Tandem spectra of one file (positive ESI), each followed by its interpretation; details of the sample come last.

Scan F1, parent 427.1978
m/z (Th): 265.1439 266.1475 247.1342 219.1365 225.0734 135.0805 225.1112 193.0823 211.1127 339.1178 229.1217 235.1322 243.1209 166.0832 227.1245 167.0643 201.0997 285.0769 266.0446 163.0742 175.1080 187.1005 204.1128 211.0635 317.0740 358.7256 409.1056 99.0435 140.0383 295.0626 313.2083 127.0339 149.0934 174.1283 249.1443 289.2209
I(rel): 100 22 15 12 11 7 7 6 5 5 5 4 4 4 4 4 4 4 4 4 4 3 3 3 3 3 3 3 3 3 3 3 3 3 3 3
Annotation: Ion C21H31O9+, likely [M+H]+ of C21H30O9; structure open. This scan alone may not settle the call. It comes off at 131 s.
Assigned peaks: 135.0805 C9H11O+; 211.1127 C15H15O+; 219.1365 C14H19O2+; 225.0734 C11H13O5+; 225.1112 C12H17O4+; 227.1245 C12H19O4+; 229.1217 C15H17O2+; 235.1322 C14H19O3+; 243.1209 C12H19O5+; 247.1342 C15H19O3+; 265.1439 C15H21O4+; 339.1178 C20H19O5+

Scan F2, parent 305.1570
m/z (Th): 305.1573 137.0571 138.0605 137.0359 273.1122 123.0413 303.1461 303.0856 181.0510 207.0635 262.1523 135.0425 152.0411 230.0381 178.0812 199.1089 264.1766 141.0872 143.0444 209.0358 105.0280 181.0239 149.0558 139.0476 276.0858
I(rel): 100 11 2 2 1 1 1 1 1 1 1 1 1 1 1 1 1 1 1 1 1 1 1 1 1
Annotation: [M+Na]+ of C12H26O7; best candidate, uncertain: Hexaethylene glycol, OCCOCCOCCOCCOCCOCCO. Another ion of the same compound would help confirm this. It comes off at 133 s.
Assigned peaks: 141.0872 C6H14NaO2+; 305.1573 precursor

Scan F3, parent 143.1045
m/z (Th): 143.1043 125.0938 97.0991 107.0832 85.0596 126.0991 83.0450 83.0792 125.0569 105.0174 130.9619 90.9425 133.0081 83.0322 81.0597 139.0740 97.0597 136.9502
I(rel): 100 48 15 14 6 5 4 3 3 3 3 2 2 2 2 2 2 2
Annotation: Ion formula probably C6H16NaO2+. Another ion of the same compound would help confirm this. It comes off at 87 s.
Assigned peaks: 83.0450 C3H8NaO+; 125.0938 C6H14NaO+; 143.1043 precursor

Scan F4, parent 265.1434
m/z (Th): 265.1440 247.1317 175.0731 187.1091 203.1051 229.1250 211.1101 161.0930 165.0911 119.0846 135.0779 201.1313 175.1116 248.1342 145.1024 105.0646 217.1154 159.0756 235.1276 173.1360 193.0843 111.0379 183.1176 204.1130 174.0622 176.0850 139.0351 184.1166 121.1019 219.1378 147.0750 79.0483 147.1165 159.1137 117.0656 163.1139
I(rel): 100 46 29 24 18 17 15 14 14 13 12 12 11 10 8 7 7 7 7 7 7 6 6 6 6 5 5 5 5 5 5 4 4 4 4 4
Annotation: Ion C15H21O4+, likely [M+H]+ of C15H20O4; structure open. Class: Prenol lipids. It comes off at 130 s.
Assigned peaks: 119.0846 C9H11+; 121.1019 C9H13+; 147.1165 C11H15+; 165.0911 C10H13O2+; 175.0731 C11H11O2+; 175.1116 C12H15O+; 183.1176 C14H15+; 187.1091 C13H15O+; 193.0843 C11H13O3+; 203.1051 C13H15O2+; 211.1101 C15H15O+; 219.1378 C14H19O2+; 247.1317 C15H19O3+; 265.1440 precursor

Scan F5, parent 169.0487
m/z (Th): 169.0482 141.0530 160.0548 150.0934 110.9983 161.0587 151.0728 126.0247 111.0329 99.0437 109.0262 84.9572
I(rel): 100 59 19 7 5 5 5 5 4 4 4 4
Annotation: [M+H]+ of C8H8O4; best candidate, uncertain: 2,6-Dimethoxyquinone, COC1=CC(=O)C=C(OC)C1=O. Class: Organooxygen compounds. This scan alone may not settle the call. It comes off at 127 s.
Assigned peaks: 99.0437 C5H7O2+; 109.0262 C6H5O2+; 141.0530 C7H9O3+; 169.0482 precursor
Structure candidates for C8H8O4 [M+H]+, most likely first: 2,6-Dimethoxyquinone, COC1=CC(=O)C=C(OC)C1=O (0.68); 2,5-Dimethoxy-1,4-benzoquinone, COC1=CC(=O)C(OC)=CC1=O (0.07); 3,5-dimethoxycyclohexa-3,5-diene-1,2-dione, COC1=CC(=O)C(=O)C(OC)=C1 (0.03); 4,5-dimethoxycyclohexa-3,5-diene-1,2-dione, COC1=CC(=O)C(=O)C=C1OC (0.03); not listed (0.19)

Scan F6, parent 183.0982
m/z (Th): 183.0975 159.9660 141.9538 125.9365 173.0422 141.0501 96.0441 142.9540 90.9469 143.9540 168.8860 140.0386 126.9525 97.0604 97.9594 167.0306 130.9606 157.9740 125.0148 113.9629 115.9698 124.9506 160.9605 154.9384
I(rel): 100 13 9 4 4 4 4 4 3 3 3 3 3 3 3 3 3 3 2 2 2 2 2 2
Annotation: Reads as inorganic or metal-containing ion. This scan alone may not settle the call. It comes off at 84 s.

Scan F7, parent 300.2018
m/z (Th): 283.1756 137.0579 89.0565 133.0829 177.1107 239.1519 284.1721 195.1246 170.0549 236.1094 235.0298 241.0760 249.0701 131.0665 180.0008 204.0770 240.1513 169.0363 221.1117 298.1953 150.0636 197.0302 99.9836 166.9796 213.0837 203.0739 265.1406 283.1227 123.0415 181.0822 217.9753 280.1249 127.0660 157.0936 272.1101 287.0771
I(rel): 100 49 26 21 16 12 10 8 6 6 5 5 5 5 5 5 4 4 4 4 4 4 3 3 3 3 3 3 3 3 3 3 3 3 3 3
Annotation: Ion formula probably C12H30NO7+. Another ion of the same compound would help confirm this. It comes off at 133 s.
Assigned peaks: 137.0579 C8H9O2+; 283.1756 C12H27O7+; 284.1721 C11H26NO7+

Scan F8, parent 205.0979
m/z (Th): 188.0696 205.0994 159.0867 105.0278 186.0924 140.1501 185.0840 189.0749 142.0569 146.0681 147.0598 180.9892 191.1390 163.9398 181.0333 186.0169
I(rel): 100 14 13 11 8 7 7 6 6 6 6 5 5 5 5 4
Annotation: Ion formula probably C11H13N2O2+. It comes off at 82 s.
Assigned peaks: 188.0696 C11H10NO2+

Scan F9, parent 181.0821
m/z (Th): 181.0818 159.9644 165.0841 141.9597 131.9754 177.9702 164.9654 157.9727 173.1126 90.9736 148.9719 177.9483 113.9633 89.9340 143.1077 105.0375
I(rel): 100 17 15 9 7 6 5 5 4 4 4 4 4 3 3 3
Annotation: Reads as inorganic or metal-containing ion. This scan alone may not settle the call. It comes off at 101 s.

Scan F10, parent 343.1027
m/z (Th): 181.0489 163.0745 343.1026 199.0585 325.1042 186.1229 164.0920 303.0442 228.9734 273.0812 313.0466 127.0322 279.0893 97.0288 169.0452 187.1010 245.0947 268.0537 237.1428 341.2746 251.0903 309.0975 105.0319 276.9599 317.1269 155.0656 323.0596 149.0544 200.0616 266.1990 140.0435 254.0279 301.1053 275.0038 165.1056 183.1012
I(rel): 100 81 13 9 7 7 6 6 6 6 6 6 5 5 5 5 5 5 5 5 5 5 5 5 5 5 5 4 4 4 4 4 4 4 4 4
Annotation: Ion C15H19O9+, likely [M+H-H2O]+ of C15H20O10; structure open. This scan alone may not settle the call. It comes off at 129 s.
Assigned peaks: 97.0288 C5H5O2+; 105.0319 C7H5O+; 163.0745 C10H11O2+; 181.0489 C9H9O4+; 199.0585 C9H11O5+; 251.0903 C13H15O5+; 343.1026 precursor
Structure candidates for C15H20O10 [M+H-H2O]+, most likely first: COc1cc(C(=O)OCC2OC(O)C(O)C(O)C2O)cc(OC)c1O (0.42); Benzoic acid + 1O, 2MeO, O-Hex, COc1cc(C(=O)OC2OC(CO)C(O)C(O)C2O)cc(OC)c1O (0.08); COc1cc(C(=O)OC2C(O)OC(CO)C(O)C2O)cc(OC)c1O (0.04); COc1cc(C(=O)OCC(O)C(O)C(O)C(O)C=O)cc(OC)c1O (in silico) (0.03); not listed (0.43)

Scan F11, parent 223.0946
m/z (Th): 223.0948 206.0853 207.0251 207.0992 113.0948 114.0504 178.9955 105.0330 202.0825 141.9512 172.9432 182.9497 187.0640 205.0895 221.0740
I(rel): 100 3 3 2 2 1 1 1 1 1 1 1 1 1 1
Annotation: Ion formula probably C10H16NaO4+. This scan alone may not settle the call. It comes off at 127 s.

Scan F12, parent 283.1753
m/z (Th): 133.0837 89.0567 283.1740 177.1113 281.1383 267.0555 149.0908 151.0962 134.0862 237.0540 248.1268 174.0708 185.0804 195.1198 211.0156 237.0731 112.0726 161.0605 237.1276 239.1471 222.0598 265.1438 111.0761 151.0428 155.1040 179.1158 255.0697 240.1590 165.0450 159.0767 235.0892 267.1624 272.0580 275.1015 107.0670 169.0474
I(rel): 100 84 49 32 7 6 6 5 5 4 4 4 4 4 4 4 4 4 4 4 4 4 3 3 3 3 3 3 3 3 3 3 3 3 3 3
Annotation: [M+H]+ of C12H26O7; best candidate, uncertain: Hexaethylene glycol, OCCOCCOCCOCCOCCOCCO. This scan alone may not settle the call. It comes off at 133 s.
Assigned peaks: 133.0837 C6H13O3+; 151.0962 C6H15O4+; 177.1113 C8H17O4+; 283.1740 precursor
Structure candidates for C12H26O7 [M+H]+, most likely first: Hexaethylene glycol, OCCOCCOCCOCCOCCOCCO (0.54); CC(OCCOCCO)OC(C)OCCOCCO (0.03); not listed (0.43)

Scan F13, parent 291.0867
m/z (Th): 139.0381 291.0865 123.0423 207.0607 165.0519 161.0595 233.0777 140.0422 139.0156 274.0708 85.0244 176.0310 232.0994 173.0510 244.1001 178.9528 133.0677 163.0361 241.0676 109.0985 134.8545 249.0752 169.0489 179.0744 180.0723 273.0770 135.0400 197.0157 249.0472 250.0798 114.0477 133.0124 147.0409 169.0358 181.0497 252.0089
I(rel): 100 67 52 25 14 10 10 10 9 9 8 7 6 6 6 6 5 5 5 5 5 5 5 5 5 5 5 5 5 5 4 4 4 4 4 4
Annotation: Tentatively epicatechin, Oc1cc(O)c2c(c1)OC(c1ccc(O)c(O)c1)C(O)C2 or a related isomer (C15H14O6, [M+H]+). This scan alone may not settle the call. It comes off at 124 s.
Assigned peaks: 123.0423 C7H7O2+; 133.0124 C4H5O5+; 139.0381 C7H7O3+; 161.0595 C10H9O2+; 169.0489 C8H9O4+; 233.0777 C13H13O4+; 241.0676 C11H13O6+; 249.0752 C13H13O5+; 273.0770 C15H13O5+; 291.0865 precursor
Structure candidates for C15H14O6 [M+H]+, most likely first: epicatechin, Oc1cc(O)c2c(c1)OC(c1ccc(O)c(O)c1)C(O)C2 (0.25); 3`,4,4`,5,7-Pentahydroxyflavan, Oc1cc(O)c2c(c1)OC(c1ccc(O)c(O)c1)CC2O (0.04); not listed (0.71)

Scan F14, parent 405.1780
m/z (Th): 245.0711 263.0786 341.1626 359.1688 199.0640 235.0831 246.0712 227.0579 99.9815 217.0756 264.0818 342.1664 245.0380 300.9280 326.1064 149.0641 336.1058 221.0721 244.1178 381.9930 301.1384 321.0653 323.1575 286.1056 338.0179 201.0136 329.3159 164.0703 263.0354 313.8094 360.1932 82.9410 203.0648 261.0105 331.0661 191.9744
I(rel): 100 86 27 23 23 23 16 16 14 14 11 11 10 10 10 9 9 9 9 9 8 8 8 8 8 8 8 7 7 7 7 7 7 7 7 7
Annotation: Ion formula probably C24H25N2O4+. This scan alone may not settle the call. It comes off at 90 s.
Assigned peaks: 164.0703 C9H10NO2+; 217.0756 C15H9N2+; 221.0721 C14H9N2O+; 245.0711 C16H9N2O+; 263.0786 C16H11N2O2+; 286.1056 C16H16NO4+; 341.1626 C23H21N2O+

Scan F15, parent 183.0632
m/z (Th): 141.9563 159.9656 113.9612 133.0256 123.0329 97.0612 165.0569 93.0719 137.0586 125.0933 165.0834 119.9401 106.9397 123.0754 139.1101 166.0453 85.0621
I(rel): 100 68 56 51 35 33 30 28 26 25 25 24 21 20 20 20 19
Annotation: Ion formula probably C9H11O4+. This scan alone may not settle the call. It comes off at 120 s.

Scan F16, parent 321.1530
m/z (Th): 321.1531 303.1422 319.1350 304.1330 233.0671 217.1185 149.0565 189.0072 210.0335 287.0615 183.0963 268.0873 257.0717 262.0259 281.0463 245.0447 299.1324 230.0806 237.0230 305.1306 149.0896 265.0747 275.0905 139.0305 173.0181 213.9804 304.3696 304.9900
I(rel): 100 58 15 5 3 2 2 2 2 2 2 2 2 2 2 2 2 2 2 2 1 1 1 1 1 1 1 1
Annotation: Losses from the precursor: H2O to 303.1422. Candidate ion formulas, none certain: C13H22N4NaO4+ (score 0.09, explains 55%). It comes off at 127 s.

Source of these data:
Organism: Homo sapiens
Instrument: maXis
Material: skin
Clinical group: healthy
Study: DrugMetabolism
Repository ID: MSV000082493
